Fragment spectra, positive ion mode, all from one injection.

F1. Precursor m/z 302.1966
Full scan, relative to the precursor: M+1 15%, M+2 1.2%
58.066 (23, C3H8N+), 62.061 (8, C2H8NO+), 66.017 (1), 66.020 (4), 66.021 (1), 81.071 (4, C6H9+), 84.082 (3), 96.963 (2), 102.092 (100, C5H12NO+), 123.117 (38, C9H15+), 128.108 (3), 140.144 (4, C9H18N+), 145.050 (2), 162.077 (3), 184.170 (2), 202.108 (8, C9H16NO4+), 220.155 (3), 302.197 (71, C15H28NO5+ (precursor))
-> [M+H]+ of C15H27NO5; a weak lead is CC1(C)CC(OC(=O)CCC(=O)O)CC(C)(C)N1CCO or something close to it. Confidence 0.50. Elutes at 0.8 min. Collision energy 27.5.
Candidates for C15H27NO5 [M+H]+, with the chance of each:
- CC1(C)CC(O)CC(C)(C)N1CCOC(=O)CCC(=O)O: 30%
- CC1(C)CC(OC(=O)CCC(=O)O)CC(C)(C)N1CCO: 30%
- other: 40%

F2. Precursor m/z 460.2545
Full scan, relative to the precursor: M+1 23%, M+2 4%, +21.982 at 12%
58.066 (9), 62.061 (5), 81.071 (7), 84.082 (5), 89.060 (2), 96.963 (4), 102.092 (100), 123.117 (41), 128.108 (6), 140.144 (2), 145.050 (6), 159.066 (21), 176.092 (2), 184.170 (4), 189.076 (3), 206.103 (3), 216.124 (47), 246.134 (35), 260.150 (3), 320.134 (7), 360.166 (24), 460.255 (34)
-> Tentative formulas, best first: C22H38NO9+, score 0.77. If C22H38NO9+: assigned ions: 360.166 C16H26NO8+, 320.134 C13H22NO8+, 246.134 C11H20NO5+, 216.124 C10H18NO4+, 159.066 C7H11O4+, 145.050 C6H9O4+, 123.117 C9H15+, 81.071 C6H9+. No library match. Elutes at 0.8 min. Collision energy 27.5.

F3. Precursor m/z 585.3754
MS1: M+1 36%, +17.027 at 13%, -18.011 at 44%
58.066 (6, C3H8N+), 65.042 (3), 84.082 (15, C5H10N+), 96.963 (4), 102.092 (100, C5H12NO+), 123.117 (20, C9H15+), 128.107 (5, C7H14NO+), 140.144 (6, C9H18N+), 166.159 (7, C11H20N+), 184.170 (18, C11H22NO+), 202.108 (47, C9H16NO4+), 246.134 (5, C11H20NO5+), 284.186 (30, C15H26NO4+), 302.197 (7, C15H28NO5+), 324.218 (2), 328.212 (5, C17H30NO5+), 385.270 (18, C20H37N2O5+), 402.213 (7, C19H32NO8+), 467.349 (4, C26H47N2O5+), 485.289 (4), 485.360 (3), 585.376 (58, C30H53N2O9+ (precursor))
-> Tentative composition C30H53N2O9+. Confidence 0.69. Elutes at 0.8 min. Collision energy 27.5.
Candidates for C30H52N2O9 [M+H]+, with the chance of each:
- CC1(C)CC(OC(=O)CCC(=O)OC2CC(C)(C)N(CCOC(=O)CCC(=O)O)C(C)(C)C2)CC(C)(C)N1CCO (in silico): 10%
- other: 90%

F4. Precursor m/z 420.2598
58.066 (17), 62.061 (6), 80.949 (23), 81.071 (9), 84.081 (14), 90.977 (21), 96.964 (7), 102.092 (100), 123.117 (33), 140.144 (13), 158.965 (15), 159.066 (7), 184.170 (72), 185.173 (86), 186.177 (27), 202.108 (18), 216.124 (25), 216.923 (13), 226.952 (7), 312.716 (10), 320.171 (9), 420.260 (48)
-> Low-mass fragments fit 159.066 C7H11O4+, 140.144 C9H18N+, 123.117 C9H15+, 102.092 C5H12NO+, 84.081 C5H10N+. No formula scored well. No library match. Elutes at 0.8 min. Collision energy 27.5.

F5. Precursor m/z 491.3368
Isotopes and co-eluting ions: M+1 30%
257.163 (100, C14H22N2NaO+)
-> Tentative composition C28H44N4NaO2+. A better scan would help confirm this. Confidence 0.81. Elutes at 0.8 min. Collision energy 27.5.

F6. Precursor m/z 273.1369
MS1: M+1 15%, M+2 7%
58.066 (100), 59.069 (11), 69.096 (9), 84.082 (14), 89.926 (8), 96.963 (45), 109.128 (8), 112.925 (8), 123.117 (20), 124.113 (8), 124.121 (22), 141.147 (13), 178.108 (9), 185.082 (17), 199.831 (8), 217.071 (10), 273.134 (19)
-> Low-mass fragments fit 124.113 C8H14N+, 123.117 C9H15+. No formula scored well. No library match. Elutes at 0.8 min. Collision energy 27.5.

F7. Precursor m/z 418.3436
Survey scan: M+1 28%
84.081 (4), 128.107 (1), 184.170 (100, C11H22NO+)
-> Tentative composition C25H44N3O2+. Confidence 0.64. Elutes at 0.8 min. Collision energy 27.5.

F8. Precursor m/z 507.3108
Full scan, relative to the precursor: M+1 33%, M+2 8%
75.053 (4), 84.081 (4), 90.120 (3), 96.965 (10), 98.920 (6), 102.092 (6, C5H12NO+), 106.951 (4), 110.058 (10), 128.107 (8, C7H14NO+), 154.084 (4), 184.170 (57, C11H22NO+), 185.082 (11), 186.090 (9, C7H17KNO2+), 217.072 (15), 242.829 (4), 245.127 (13), 268.148 (3), 273.137 (100, C14H22KN2O+), 273.158 (16), 324.179 (6), 371.163 (11), 483.731 (4)
-> Tentative composition C28H44KN4O2+. Another ion of the same compound would help confirm this. Confidence 0.84. Elutes at 0.8 min. Collision energy 27.5.

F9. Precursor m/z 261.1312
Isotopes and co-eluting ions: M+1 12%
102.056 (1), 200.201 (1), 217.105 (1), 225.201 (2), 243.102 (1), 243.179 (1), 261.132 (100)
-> Tentative composition C10H22NaO6+. A better scan would help confirm this. Elutes at 0.8 min. Collision energy 27.5.

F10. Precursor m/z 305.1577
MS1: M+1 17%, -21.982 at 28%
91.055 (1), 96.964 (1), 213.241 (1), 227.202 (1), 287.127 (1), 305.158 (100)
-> The ion is C12H26NaO7+. Another ion of the same compound would help confirm this. Elutes at 0.8 min. Collision energy 27.5.

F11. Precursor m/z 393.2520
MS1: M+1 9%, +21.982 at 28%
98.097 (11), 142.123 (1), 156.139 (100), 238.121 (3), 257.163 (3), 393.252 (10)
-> Low-mass fragments fit 156.139 C9H18NO+, 98.097 C6H12N+. Tentative formulas, best first: C18H38N2O5P+, score 0.15. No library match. Elutes at 0.8 min. Collision energy 27.5.

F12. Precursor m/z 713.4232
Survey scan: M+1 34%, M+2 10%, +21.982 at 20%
81.071 (3), 84.082 (12, C5H10N+), 102.092 (2), 115.039 (2), 123.117 (22, C9H15+), 133.050 (1), 159.066 (8, C7H11O4+), 166.159 (8, C11H20N+), 176.092 (2), 202.108 (4, C9H16NO4+), 216.124 (100, C10H18NO4+), 242.139 (5, C12H20NO4+), 245.151 (1), 285.181 (8, C14H25N2O4+), 298.202 (33, C16H28NO4+), 324.217 (2), 367.260 (2), 459.272 (1), 499.303 (13, C25H43N2O8+), 581.380 (1), 624.315 (2), 713.424 (9, C36H61N2O12+ (precursor))
-> Tentative composition C36H61N2O12+. Confidence 0.67. Elutes at 0.9 min. Collision energy 27.5.

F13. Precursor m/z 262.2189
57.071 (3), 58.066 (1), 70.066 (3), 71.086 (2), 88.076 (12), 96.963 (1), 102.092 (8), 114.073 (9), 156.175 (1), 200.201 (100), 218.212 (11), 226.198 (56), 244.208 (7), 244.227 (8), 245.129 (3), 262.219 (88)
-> Mass differences fit 2 H2O to 226.198. Low-mass fragments fit 102.092 C5H12NO+, 88.076 C4H10NO+. No formula scored well. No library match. The spectrum may be mixed. Elutes at 0.9 min. Collision energy 27.5.

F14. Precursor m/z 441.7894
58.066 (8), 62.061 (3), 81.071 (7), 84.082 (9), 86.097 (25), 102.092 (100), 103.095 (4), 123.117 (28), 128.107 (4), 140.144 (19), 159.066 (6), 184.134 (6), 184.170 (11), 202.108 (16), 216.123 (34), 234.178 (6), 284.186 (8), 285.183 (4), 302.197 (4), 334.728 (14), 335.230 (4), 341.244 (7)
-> Reads as multiply charged ion. Another ion of the same compound would help confirm this. Confidence 0.90. The spectrum may be mixed. Elutes at 0.9 min. Collision energy 27.5.

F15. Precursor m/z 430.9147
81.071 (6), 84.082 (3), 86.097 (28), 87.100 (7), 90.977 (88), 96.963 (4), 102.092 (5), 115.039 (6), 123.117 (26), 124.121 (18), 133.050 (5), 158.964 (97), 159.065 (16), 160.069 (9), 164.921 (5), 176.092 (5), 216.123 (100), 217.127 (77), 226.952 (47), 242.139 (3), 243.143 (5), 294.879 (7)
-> Reads as multiply charged ion. Another ion of the same compound would help confirm this. Confidence 0.90. Elutes at 0.9 min. Collision energy 27.5.

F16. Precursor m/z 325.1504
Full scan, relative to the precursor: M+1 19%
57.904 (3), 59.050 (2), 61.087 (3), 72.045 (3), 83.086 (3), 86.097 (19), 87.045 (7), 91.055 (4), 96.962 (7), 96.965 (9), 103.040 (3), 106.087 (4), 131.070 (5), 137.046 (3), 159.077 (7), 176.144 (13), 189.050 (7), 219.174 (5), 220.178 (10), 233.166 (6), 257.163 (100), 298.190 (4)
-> Low-mass fragments fit 159.077 C6H11N2O3+, 87.045 C4H7O2+. No formula scored well. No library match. Elutes at 0.9 min. Collision energy 27.5.

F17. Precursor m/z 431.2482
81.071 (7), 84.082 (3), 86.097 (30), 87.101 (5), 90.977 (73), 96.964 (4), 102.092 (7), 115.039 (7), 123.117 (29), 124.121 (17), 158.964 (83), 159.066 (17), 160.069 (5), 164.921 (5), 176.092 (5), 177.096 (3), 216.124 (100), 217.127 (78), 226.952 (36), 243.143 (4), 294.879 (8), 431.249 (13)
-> The ion is C21H36NO8+. The selected precursor is its M+1 isotope peak. The spectrum may be mixed. Elutes at 0.9 min. Collision energy 27.5.

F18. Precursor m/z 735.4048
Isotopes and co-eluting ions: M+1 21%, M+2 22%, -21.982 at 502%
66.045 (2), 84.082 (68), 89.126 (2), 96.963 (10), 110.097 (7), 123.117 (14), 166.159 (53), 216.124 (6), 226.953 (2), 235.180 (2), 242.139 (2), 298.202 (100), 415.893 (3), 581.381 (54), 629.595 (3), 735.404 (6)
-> Low-mass fragments fit 166.159 C11H20N+, 123.117 C9H15+, 110.097 C7H12N+, 84.082 C5H10N+. Tentative formulas, best first: C36H60N2NaO12+, score 0.10. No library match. Elutes at 0.9 min. Collision energy 27.5.

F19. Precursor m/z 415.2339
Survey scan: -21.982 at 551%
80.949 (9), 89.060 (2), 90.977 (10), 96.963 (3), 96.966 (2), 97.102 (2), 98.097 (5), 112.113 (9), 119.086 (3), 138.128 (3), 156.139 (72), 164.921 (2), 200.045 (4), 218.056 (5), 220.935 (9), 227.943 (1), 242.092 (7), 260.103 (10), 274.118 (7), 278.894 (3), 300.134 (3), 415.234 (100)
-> Low-mass fragments fit 156.139 C9H18NO+, 112.113 C7H14N+, 98.097 C6H12N+. No formula scored well. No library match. Elutes at 0.9 min. Collision energy 27.5.

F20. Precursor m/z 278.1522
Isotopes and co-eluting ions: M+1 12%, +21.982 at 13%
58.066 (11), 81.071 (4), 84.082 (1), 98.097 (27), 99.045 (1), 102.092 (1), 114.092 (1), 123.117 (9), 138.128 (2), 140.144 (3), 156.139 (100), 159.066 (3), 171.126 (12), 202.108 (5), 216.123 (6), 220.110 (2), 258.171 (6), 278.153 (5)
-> Tentative formulas, best first: C12H25NO4P+, score 0.87. If C12H25NO4P+: peaks explained: 156.139 C9H18NO+, 123.117 C9H15+, 98.097 C6H12N+, 58.066 C3H8N+. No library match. Elutes at 0.9 min. Collision energy 27.5.

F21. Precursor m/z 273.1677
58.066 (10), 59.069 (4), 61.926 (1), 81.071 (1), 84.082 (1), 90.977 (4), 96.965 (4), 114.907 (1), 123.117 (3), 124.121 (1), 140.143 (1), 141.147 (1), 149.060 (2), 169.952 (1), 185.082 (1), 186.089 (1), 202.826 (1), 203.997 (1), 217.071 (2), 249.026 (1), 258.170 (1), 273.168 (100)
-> The ion is C12H26NaO5+. Another ion of the same compound would help confirm this. The spectrum may be mixed. Elutes at 0.9 min. Collision energy 27.5.

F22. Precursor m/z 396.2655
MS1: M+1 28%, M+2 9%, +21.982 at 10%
58.066 (2), 86.097 (100, C5H12N+), 96.964 (2), 134.097 (3), 156.139 (2), 174.150 (5, C9H20NO2+), 219.150 (56, C13H19N2O+), 235.181 (4), 396.266 (52, C24H34N3O2+ (precursor))
-> [M]+ of C24H34N3O2; best candidate, uncertain: bis[2-(2,6-dimethylanilino)-2-oxoethyl]-diethylazanium, CC[N+](CC)(CC(=O)Nc1c(C)cccc1C)CC(=O)Nc1c(C)cccc1C. Confidence 0.61. Elutes at 0.9 min. Collision energy 27.5.
Candidates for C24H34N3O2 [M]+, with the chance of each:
- bis[2-(2,6-dimethylanilino)-2-oxoethyl]-diethylazanium, CC[N+](CC)(CC(=O)Nc1c(C)cccc1C)CC(=O)Nc1c(C)cccc1C: 61%
- other: 39%

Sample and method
Sample origin: Homo sapiens
MS platform: Thermo Q Exactive Orbitrap
Clinical group: healthy
Extract: acetonitrile phase (polar lipids)
Material: adipose tissue
Sample metadata: chromatography: Reversed phase; Thermo Accucore C18 (150 x 2.1mm,2.6um); sample source: Gluteal WAT; extraction phase: ACN
Title: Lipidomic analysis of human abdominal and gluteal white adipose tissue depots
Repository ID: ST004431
